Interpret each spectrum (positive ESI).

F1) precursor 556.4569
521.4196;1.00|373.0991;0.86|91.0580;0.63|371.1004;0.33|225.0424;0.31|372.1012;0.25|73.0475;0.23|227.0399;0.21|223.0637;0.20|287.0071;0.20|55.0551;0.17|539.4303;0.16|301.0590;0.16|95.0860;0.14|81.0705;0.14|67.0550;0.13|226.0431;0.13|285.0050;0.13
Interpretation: Tentative composition C32H62NO6+. The call may need more than this one scan. RT = 865 s

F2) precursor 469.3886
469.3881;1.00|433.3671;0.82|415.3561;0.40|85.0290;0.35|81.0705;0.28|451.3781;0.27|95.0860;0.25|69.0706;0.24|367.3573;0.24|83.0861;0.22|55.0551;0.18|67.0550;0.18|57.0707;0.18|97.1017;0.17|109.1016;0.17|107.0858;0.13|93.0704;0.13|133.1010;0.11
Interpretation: Fragments with one fitting formula: 133.1010 C10H13+, 109.1016 C8H13+, 107.0858 C8H11+, 97.1017 C7H13+, 95.0860 C7H11+, 93.0704 C7H9+, 85.0290 C4H5O2+, 83.0861 C6H11+, 81.0705 C6H9+, 69.0706 C5H9+, 67.0550 C5H7+. RT = 865 s

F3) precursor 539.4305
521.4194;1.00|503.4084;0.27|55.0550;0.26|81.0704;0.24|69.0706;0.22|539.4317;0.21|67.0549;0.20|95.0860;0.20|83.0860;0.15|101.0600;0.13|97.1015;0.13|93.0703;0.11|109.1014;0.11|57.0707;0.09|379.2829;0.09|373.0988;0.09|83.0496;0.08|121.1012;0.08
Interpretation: Fragments with one fitting formula: 121.1012 C9H13+, 109.1014 C8H13+, 101.0600 C5H9O2+, 97.1015 C7H13+, 95.0860 C7H11+, 93.0703 C7H9+, 83.0860 C6H11+, 83.0496 C5H7O+, 81.0704 C6H9+, 69.0706 C5H9+, 67.0549 C5H7+. RT = 865 s

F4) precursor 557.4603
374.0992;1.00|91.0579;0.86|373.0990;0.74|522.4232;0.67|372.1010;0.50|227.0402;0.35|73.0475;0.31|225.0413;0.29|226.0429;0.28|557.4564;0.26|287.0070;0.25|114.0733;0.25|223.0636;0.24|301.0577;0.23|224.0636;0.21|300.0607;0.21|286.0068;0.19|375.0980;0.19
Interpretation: No confident match or formula. RT = 866 s

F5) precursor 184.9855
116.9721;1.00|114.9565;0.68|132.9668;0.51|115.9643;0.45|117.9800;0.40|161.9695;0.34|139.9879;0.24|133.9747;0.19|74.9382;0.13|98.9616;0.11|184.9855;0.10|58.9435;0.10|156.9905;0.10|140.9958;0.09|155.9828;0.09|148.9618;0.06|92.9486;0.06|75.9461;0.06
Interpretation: Reads as inorganic or metal-containing ion. RT = 868 s

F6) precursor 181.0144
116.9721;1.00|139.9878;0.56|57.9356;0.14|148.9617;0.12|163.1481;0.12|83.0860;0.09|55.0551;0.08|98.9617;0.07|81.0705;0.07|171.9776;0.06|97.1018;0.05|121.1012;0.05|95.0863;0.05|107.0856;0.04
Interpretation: Reads as inorganic or metal-containing ion. RT = 870 s

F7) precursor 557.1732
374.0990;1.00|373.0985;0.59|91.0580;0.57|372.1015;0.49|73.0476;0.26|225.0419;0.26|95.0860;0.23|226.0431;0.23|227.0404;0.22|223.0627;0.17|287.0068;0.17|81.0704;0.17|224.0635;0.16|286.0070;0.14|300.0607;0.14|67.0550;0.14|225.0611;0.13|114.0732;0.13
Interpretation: Fragments with one fitting formula: 95.0860 C7H11+, 81.0704 C6H9+. RT = 870 s

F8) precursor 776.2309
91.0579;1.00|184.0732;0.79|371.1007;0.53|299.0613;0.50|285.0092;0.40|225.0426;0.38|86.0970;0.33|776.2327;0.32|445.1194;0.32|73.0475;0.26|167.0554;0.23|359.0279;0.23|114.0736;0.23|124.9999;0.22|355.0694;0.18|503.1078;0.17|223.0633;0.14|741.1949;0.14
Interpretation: Reads as siloxane background ion. RT = 871 s

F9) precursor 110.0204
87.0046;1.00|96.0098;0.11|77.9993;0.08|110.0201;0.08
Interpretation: Likely magnesium adduct ion: MgC2H4N3O+. A better scan would help confirm this. RT = 871 s

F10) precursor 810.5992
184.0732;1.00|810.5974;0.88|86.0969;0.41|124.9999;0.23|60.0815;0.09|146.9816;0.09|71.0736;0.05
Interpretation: Fragments with one fitting formula: 86.0969 C5H12N+, 60.0815 C3H10N+. RT = 872 s

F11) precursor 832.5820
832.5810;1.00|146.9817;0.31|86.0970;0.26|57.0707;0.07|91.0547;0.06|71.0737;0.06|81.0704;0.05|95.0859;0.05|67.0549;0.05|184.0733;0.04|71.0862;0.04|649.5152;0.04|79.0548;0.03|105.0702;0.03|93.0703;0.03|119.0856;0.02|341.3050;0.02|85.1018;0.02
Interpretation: Ion C46H84NNaO8P+, likely [M+Na]+ of C46H84NO8P; structure open. RT = 874 s.
Assigned peaks: 57.0707 C4H9+ | 67.0549 C5H7+ | 71.0862 C5H11+ | 79.0548 C6H7+ | 81.0704 C6H9+ | 85.1018 C6H13+ | 86.0970 C5H12N+ | 91.0547 C7H7+ | 93.0703 C7H9+ | 95.0859 C7H11+ | 105.0702 C8H9+ | 119.0856 C9H11+ | 146.9817 C2H5NaO4P+ | 341.3050 C21H41O3+ | 832.5810 C46H84NNaO8P+ (precursor)

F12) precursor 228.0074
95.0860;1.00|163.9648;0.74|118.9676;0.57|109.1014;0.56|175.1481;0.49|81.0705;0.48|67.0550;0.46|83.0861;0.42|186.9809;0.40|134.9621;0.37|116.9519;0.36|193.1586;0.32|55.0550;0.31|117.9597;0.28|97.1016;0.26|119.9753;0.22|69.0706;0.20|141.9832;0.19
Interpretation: Reads as inorganic or metal-containing ion. A better scan would help confirm this. RT = 874 s

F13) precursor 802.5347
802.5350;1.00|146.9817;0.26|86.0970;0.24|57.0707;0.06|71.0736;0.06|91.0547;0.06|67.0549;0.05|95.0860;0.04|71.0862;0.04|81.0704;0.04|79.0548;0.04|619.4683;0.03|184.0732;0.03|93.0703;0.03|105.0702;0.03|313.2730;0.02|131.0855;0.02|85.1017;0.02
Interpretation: Ion formula C44H78NNaO8P+; adduct and structure open. RT = 875 s.
Assigned peaks: 57.0707 C4H9+ | 67.0549 C5H7+ | 71.0862 C5H11+ | 79.0548 C6H7+ | 81.0704 C6H9+ | 85.1017 C6H13+ | 86.0970 C5H12N+ | 91.0547 C7H7+ | 93.0703 C7H9+ | 95.0860 C7H11+ | 105.0702 C8H9+ | 131.0855 C10H11+ | 146.9817 C2H5NaO4P+ | 619.4683 C32H69NaO7P+ | 802.5350 C44H78NNaO8P+ (precursor)

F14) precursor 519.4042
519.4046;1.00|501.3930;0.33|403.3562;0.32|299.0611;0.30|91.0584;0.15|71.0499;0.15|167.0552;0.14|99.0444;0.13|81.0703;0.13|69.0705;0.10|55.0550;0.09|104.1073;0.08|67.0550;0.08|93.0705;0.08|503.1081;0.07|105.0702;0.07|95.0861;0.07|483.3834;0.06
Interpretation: Tentative composition C32H55O5+. RT = 875 s

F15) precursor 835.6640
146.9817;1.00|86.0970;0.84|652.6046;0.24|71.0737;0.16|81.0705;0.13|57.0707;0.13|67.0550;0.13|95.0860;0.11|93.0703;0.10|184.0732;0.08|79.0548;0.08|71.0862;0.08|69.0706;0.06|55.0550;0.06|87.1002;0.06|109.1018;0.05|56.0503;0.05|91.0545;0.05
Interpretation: Tentative composition C47H93N2NaO6P+. RT = 875 s.
Assigned peaks: 55.0550 C4H7+ | 56.0503 C3H6N+ | 57.0707 C4H9+ | 67.0550 C5H7+ | 69.0706 C5H9+ | 71.0862 C5H11+ | 79.0548 C6H7+ | 81.0705 C6H9+ | 86.0970 C5H12N+ | 91.0545 C7H7+ | 93.0703 C7H9+ | 95.0860 C7H11+ | 109.1018 C8H13+ | 146.9817 C2H5NaO4P+

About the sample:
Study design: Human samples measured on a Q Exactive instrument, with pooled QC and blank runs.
Run type: pooled QC
Method: Q Exactive
Study: data grenoble-08-06-2020-blabla
Accession: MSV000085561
